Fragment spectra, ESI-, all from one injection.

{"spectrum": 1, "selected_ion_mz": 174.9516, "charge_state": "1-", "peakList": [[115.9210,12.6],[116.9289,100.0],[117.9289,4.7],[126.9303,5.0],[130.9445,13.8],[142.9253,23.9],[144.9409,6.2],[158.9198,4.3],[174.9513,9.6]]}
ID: Reads as inorganic or metal-containing ion. (p = 0.80). Elutes at 12.5 min. Energy setting: 40.

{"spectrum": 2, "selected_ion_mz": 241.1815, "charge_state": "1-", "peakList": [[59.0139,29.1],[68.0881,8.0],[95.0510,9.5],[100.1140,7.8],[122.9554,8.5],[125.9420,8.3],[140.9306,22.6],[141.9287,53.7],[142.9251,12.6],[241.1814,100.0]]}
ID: Best ion formula, uncertain: C14H25O3-. A better scan would help confirm this. The spectrum may be mixed. Elutes at 12.6 min. Energy setting: 40.

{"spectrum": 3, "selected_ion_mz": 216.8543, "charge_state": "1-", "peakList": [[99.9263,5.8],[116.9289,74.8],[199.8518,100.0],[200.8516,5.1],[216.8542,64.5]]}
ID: Reads as inorganic or metal-containing ion. (p = 0.80). Elutes at 12.6 min. Energy setting: 40.

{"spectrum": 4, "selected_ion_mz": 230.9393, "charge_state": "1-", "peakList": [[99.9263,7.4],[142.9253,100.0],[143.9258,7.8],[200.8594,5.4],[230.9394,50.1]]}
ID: Reads as inorganic or metal-containing ion. (p = 0.80). Elutes at 12.6 min. Energy setting: 40.

{"spectrum": 5, "selected_ion_mz": 171.1396, "charge_state": "1-", "peakList": [[127.1136,7.3,"C8H15O- loss of C2H4O"],[130.0173,6.2],[171.1394,100.0,"precursor"]]}
ID: The ion is C10H19O2-. A better scan would help confirm this. (p = 0.95) The spectrum may be mixed. Elutes at 12.6 min. Energy setting: 40.

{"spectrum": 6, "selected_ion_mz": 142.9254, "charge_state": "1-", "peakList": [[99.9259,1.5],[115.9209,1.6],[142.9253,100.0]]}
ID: Best ion formula, uncertain: C3BrN2-. Elutes at 12.6 min. Energy setting: 40.

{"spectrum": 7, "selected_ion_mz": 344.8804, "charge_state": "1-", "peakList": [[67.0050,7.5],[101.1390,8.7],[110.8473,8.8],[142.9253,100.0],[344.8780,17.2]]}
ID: Reads as inorganic or metal-containing ion. A better scan would help confirm this. (p = 0.78). Elutes at 12.6 min. Energy setting: 40.

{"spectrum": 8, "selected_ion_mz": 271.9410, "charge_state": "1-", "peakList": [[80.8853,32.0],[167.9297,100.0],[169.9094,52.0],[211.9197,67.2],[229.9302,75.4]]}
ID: Reads as inorganic or metal-containing ion. (p = 0.80). Elutes at 12.6 min. Energy setting: 40.

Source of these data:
Organism or sample type: Mus musculus
MS platform: Thermo Q Exactive HF hybrid Orbitrap
Preparation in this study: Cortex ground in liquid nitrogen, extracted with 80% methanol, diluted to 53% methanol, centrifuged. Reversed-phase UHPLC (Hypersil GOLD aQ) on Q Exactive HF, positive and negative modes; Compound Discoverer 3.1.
This injection: genotype: wild type; strain: FVB129 (wild-type control for FMR1); material: anterior cingulate cortex; chromatography: Reversed phase; Thermo Hypersil GOLD aQ (100 x 2.1mm,1.9um); sample source: Anterior Cingulate Cortex
Study: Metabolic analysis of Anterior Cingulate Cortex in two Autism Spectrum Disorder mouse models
